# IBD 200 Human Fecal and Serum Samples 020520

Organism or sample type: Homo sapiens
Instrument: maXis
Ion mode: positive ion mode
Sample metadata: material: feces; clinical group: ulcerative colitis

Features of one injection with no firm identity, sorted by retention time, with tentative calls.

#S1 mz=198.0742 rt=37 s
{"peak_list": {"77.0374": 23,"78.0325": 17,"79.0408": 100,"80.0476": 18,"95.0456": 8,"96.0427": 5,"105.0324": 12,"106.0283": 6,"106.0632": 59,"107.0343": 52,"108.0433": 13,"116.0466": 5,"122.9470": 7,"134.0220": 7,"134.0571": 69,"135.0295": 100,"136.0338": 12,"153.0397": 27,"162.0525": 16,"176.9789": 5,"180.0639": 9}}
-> [M+H]+ of C9H11NO4; best candidate, uncertain: 2-hydroxy-5-(2-hydroxyethylamino)benzoic acid, O=C(O)c1cc(NCCO)ccc1O. Likely class: Benzene and substituted derivatives.
Chance of each structure for C9H11NO4 [M+H]+: 2-hydroxy-5-(2-hydroxyethylamino)benzoic acid, O=C(O)c1cc(NCCO)ccc1O (67%) | other (33%)
Annotated peaks: 180.0639 C9H10NO3+ (loss of H2O) | 162.0525 C9H8NO2+ (loss of 2 H2O) | 134.0220 C7H4NO2+ (loss of C2H8O2) | 108.0433 C6H6NO+ (loss of C3H6O3) | 107.0343 C3H7O4+ (loss of C6H5N) | 106.0632 C7H8N+ (loss of C2H4O4) | 106.0283 C6H4NO+ (loss of C3H8O3) | 105.0324 C7H5O+ (loss of C2H7NO3) | 96.0427 C5H6NO+ | 80.0476 C5H6N+ | 78.0325 C5H4N+ | 77.0374 C6H5+

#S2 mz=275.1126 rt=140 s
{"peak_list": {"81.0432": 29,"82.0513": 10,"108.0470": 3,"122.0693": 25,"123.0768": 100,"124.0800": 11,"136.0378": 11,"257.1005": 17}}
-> Ion C13H15N4O3+, likely [M+H]+ of C13H14N4O3; structure open.

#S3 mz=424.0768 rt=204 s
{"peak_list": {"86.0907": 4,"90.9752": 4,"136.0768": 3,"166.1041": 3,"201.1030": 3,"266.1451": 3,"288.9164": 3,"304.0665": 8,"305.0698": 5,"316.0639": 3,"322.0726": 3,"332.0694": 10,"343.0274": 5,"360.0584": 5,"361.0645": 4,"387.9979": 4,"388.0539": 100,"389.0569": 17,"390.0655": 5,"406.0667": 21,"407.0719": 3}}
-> Losses from the precursor: H2O to 406.0667, 2 H2O to 388.0539. No formula scored well. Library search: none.
